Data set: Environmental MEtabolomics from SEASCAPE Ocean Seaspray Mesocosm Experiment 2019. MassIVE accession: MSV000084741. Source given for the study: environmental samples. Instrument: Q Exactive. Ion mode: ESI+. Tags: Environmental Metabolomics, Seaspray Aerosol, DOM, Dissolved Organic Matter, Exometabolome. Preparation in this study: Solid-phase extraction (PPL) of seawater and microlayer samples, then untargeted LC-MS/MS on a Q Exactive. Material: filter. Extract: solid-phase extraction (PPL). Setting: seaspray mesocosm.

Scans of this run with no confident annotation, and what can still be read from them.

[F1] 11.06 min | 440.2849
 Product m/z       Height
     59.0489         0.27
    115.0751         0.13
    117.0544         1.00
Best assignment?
Ion C20H42NO9+, likely [M+NH4]+ of C20H38O9; structure open. Estimated probability 0.85.
Fragment ions: m/z 117.0544 C5H9O3+ | m/z 115.0751 C6H11O2+ | m/z 59.0489 C3H7O+

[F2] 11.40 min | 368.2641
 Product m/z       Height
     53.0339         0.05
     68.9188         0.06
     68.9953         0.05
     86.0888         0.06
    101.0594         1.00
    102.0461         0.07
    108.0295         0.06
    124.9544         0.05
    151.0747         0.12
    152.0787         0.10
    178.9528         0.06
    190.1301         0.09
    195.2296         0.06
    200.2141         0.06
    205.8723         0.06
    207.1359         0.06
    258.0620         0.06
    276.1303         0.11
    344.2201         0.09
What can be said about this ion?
Ion C17H38NO7+, likely [M+NH4]+ of C17H34O7; structure open. A better scan would help confirm this. Estimated probability 0.89.
Fragment ions: m/z 151.0747 C9H11O2+ | m/z 101.0594 C5H9O2+

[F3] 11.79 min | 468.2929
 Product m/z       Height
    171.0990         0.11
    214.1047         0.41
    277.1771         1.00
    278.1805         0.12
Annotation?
Ion formula probably C23H43NNaO7+. Estimated probability 0.71.
Fragment ions: m/z 277.1771 C15H26NaO3+ | m/z 214.1047 C8H17NNaO4+ | m/z 171.0990 C7H16NaO3+

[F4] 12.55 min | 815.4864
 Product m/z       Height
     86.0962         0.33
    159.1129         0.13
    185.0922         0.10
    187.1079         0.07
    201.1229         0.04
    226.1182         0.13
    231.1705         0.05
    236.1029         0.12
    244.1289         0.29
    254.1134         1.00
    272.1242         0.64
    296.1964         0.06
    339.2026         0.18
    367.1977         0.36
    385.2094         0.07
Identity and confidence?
Small ions: 159.1129 C7H15N2O2+, 86.0962 C5H12N+. Formula: undetermined. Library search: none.

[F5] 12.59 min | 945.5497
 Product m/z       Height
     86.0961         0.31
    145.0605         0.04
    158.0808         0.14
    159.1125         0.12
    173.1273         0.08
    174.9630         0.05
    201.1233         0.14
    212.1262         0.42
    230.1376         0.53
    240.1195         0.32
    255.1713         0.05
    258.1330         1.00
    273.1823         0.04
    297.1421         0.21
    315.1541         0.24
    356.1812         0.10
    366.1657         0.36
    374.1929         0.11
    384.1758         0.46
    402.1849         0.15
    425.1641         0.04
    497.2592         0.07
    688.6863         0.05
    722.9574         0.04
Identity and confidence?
Small ions: 159.1125 C7H15N2O2+, 158.0808 C7H12NO3+, 86.0961 C5H12N+. Formula: undetermined. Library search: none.

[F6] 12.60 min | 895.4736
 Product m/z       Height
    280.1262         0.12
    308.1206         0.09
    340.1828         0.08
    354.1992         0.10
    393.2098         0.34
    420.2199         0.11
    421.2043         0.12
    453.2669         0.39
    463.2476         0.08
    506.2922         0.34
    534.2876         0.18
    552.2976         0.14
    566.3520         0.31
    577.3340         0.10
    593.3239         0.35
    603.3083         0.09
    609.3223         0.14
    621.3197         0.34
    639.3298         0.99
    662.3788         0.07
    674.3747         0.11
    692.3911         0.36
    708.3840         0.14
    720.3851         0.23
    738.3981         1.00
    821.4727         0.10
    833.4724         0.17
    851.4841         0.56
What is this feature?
Mass differences fit CO2 to 851.4841, C2H2O3 to 821.4727. Formula: undetermined. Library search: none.

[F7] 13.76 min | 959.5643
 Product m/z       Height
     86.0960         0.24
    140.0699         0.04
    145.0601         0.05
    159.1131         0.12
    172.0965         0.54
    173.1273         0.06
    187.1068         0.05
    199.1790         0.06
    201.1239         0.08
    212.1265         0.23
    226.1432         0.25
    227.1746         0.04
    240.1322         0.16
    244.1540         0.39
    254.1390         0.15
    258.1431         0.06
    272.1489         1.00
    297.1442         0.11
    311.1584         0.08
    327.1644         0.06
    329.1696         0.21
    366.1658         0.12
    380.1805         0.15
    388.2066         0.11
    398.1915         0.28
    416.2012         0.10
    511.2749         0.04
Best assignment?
Small ions: 172.0965 C8H14NO3+, 86.0960 C5H12N+. Formula: undetermined. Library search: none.

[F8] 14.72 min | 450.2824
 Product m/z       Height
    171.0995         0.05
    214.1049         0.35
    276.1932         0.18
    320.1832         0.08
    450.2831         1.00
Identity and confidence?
Ion C23H41NNaO6+, likely [M+Na]+ of C23H41NO6; structure open. Estimated probability 0.82.
Fragment ions: m/z 450.2831 precursor | m/z 320.1832 C16H27NNaO4+ | m/z 276.1932 C15H27NNaO2+ | m/z 214.1049 C8H17NNaO4+ | m/z 171.0995 C7H16NaO3+
